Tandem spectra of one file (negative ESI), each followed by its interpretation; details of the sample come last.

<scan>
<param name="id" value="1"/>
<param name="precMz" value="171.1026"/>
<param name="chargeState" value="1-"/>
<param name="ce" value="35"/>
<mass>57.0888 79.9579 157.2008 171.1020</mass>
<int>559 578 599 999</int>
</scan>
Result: Ion formula probably C9H15O3-. Much of the strong signal is not assigned to this ion. Observed at 13.4 min.

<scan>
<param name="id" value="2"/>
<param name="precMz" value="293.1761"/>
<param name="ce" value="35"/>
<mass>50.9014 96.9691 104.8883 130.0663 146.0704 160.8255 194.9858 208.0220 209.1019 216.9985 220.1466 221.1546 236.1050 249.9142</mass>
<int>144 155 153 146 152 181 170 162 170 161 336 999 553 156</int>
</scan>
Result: Ion formula C17H25O4-; adduct and structure open. Much of the strong signal is not assigned to this ion. Observed at 13.4 min.

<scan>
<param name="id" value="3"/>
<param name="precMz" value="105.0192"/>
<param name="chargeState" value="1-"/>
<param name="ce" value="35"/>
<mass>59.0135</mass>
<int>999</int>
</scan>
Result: Ion formula C3H5O4-; adduct and structure open. This scan alone may not settle the call. (p = 0.98). Observed at 13.4 min.
Peaks:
- 59.0135 C2H3O2-

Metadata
Species: Vibrio cholerae
Acquired on: Thermo Fusion Orbitrap
Method: hilic neg
Material: bacterial cells
Strain: N16961 background
Study: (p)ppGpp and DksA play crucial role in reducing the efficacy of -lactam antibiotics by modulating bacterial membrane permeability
